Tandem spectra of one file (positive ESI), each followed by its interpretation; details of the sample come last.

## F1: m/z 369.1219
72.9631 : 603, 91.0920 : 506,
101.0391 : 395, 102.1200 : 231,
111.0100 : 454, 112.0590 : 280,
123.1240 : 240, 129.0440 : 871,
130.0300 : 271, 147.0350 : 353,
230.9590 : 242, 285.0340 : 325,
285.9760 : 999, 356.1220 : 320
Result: No annotation. Retention time: 5.0 min.

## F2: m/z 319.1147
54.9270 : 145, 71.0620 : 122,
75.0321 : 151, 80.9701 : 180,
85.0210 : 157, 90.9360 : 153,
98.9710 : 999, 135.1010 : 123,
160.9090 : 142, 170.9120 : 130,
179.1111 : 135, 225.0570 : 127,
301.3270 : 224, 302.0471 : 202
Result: Tentative composition C15H20NaO6+. Another ion of the same compound would help confirm this. Much of the strong signal is not assigned to this ion. Retention time: 5.0 min.

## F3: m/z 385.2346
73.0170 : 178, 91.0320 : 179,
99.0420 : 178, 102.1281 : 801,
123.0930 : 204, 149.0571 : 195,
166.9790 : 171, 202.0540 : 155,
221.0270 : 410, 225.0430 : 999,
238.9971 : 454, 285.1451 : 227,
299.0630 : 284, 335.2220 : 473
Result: Tentative composition C22H34NaO4+. Much of the strong signal is not assigned to this ion. Retention time: 5.0 min.

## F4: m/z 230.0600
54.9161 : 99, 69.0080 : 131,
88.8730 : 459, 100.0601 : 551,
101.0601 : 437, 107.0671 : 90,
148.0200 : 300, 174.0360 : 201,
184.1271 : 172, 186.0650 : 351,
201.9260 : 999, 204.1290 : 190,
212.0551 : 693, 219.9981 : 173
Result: No confident match or formula. Retention time: 5.0 min.

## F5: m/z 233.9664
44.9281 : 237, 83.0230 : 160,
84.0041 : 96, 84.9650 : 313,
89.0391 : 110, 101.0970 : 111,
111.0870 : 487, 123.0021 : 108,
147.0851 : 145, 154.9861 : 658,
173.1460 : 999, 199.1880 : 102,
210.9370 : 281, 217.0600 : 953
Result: No annotation. Retention time: 5.0 min.

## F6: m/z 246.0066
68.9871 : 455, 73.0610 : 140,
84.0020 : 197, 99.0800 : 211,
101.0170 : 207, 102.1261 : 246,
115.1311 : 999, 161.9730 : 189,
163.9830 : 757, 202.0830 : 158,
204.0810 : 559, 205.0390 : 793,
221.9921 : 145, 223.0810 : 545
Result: Not annotated. Retention time: 5.1 min.

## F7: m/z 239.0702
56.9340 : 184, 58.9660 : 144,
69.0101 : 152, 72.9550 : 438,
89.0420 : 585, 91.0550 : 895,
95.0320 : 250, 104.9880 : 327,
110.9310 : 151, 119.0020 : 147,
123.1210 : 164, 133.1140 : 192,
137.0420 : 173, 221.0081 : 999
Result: Not annotated. Retention time: 5.1 min.

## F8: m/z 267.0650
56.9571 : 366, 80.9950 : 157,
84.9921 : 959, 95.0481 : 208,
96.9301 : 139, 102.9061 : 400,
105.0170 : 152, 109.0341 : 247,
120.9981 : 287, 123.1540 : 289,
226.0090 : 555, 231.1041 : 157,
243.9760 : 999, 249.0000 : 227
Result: No annotation. Retention time: 5.1 min.

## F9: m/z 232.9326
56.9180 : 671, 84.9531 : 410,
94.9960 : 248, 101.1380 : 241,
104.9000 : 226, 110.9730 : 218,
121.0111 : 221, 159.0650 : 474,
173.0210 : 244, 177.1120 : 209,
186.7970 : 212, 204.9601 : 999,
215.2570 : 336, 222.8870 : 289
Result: Not annotated. Retention time: 5.2 min.

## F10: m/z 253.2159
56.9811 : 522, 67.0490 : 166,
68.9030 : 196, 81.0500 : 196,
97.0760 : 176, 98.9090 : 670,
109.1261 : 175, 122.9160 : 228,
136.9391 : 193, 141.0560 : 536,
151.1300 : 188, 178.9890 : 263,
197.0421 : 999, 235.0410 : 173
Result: Not annotated. Retention time: 5.3 min.

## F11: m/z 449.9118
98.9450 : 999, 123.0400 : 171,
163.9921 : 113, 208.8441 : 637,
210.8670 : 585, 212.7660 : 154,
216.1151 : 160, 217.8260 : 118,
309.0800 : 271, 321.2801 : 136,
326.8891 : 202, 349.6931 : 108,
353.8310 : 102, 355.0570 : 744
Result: Reads as inorganic or metal-containing ion. Retention time: 5.3 min.

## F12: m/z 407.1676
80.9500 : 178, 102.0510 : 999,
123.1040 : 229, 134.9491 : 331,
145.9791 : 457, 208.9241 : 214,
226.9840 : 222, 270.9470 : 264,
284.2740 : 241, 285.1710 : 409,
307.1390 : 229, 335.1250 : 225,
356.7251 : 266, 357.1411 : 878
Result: Unknown. Retention time: 5.3 min.

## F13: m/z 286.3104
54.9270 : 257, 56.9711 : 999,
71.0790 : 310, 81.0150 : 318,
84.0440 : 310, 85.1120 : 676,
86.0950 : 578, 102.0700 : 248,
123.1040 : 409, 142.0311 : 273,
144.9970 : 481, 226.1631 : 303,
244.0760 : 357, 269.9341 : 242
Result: Tentative composition C18H40NO+. Much of the strong signal is not assigned to this ion. Retention time: 5.3 min.

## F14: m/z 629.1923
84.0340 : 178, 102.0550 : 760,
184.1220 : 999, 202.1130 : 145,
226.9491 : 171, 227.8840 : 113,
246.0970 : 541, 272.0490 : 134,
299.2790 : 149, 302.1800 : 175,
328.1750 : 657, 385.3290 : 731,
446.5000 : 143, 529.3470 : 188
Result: Not annotated. Retention time: 5.3 min.

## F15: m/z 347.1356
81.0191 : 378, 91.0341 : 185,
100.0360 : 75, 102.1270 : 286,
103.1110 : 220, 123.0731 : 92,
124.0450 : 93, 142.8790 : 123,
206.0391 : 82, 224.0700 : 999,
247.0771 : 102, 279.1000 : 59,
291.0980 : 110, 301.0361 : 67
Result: No confident match or formula. Retention time: 5.4 min.

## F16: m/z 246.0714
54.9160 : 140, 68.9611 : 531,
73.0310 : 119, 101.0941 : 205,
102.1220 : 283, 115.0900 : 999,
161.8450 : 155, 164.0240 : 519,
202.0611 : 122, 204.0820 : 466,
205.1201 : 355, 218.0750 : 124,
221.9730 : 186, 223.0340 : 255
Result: Precursor loses CO to 218.0750. Retention time: 5.4 min.

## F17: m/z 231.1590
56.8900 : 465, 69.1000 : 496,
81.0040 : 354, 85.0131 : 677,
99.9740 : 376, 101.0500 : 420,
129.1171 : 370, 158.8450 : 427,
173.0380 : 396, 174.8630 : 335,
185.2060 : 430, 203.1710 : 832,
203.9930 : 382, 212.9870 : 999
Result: Tentative composition C12H23O4+. Retention time: 5.4 min.

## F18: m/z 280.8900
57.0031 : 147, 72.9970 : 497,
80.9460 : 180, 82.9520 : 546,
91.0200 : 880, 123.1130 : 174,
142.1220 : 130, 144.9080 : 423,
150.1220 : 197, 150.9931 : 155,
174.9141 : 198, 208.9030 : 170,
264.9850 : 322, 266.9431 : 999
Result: Unknown. Retention time: 5.4 min.

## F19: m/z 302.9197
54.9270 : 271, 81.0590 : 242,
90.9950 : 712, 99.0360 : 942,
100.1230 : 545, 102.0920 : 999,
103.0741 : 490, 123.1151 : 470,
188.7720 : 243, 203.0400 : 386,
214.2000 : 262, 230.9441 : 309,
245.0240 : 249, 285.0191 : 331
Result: Unassigned. Retention time: 5.4 min.

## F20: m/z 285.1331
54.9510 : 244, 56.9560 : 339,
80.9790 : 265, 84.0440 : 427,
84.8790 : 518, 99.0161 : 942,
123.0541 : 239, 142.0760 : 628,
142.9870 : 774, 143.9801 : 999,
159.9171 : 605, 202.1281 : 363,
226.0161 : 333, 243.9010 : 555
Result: No confident match or formula. Retention time: 5.4 min.

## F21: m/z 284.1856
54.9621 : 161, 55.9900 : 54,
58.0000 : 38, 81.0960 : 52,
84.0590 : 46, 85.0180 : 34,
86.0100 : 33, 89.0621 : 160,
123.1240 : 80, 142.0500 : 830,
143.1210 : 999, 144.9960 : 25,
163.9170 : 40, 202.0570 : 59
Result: Tentative composition C15H26NO4+. Much of the strong signal is not assigned to this ion. Retention time: 5.4 min.

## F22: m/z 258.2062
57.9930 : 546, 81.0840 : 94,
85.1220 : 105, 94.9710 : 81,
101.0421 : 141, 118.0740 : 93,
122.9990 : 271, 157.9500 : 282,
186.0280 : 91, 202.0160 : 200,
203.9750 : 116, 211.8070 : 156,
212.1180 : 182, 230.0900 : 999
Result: Tentative composition C14H28NO3+. Much of the strong signal is not assigned to this ion. Retention time: 5.5 min.

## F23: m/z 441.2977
57.9270 : 23, 99.0411 : 999 [C3H8NaO2+],
102.1090 : 143, 123.1450 : 53,
140.1510 : 117, 184.0640 : 112,
284.1130 : 25, 315.1510 : 45,
334.7360 : 26, 341.1530 : 25,
352.0390 : 296
Result: Tentative composition C26H42NaO4+. Retention time: 5.5 min.
Structure candidates for C26H42O4 [M+Na]+, most likely first: Maxacalcitol, C=C1C(=CC=C2CCCC3(C)C2CCC3C(C)OCCC(C)(C)O)CC(O)CC1O (0.32); Diisononyl phthalate, CC(C)CCCCCCOC(=O)c1ccccc1C(=O)OCCCCCCC(C)C (0.10); something else (0.58)

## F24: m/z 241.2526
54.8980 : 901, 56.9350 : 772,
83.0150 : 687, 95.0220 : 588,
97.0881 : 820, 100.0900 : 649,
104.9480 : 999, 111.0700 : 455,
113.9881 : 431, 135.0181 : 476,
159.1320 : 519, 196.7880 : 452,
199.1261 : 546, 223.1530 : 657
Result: Tentative composition C16H33O+. Much of the strong signal is not assigned to this ion. Retention time: 5.5 min.

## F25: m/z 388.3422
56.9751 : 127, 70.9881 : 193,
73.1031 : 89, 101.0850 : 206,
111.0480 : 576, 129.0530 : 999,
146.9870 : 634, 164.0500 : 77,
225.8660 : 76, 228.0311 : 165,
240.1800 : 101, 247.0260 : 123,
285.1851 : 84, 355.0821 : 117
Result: Tentative composition C22H46NO4+. Much of the strong signal is not assigned to this ion. Retention time: 5.5 min.

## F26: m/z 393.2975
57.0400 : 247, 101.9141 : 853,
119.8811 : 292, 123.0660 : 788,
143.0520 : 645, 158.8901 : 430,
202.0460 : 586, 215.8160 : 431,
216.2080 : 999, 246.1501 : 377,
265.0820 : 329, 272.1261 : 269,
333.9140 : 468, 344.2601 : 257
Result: Tentative composition C22H42NaO4+. Another ion of the same compound would help confirm this. Much of the strong signal is not assigned to this ion. Retention time: 5.5 min.

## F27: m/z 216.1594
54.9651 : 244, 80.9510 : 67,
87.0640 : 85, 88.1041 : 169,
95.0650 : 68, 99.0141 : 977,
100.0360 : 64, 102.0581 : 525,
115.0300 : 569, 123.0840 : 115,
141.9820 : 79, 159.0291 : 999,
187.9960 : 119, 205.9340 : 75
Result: Tentative composition C11H22NO3+. Much of the strong signal is not assigned to this ion. Retention time: 5.5 min.

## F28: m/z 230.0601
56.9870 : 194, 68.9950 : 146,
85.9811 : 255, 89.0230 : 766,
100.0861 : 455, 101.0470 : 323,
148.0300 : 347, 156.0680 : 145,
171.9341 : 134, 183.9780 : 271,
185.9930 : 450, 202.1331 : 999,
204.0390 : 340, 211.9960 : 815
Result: No confident match or formula. Retention time: 5.6 min.

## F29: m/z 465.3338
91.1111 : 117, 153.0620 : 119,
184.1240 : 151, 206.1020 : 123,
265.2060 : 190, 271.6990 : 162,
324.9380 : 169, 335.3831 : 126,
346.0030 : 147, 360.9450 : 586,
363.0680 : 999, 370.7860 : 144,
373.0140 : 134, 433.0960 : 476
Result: Tentative composition C26H50KO4+. Another ion of the same compound would help confirm this. Much of the strong signal is not assigned to this ion. Retention time: 5.6 min.

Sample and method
Organism or sample type: Homo sapiens
Acquired on: Orbitrap Eclipse
Material: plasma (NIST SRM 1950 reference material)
Method: MS/MS in quadrupole linear ion trap
Study: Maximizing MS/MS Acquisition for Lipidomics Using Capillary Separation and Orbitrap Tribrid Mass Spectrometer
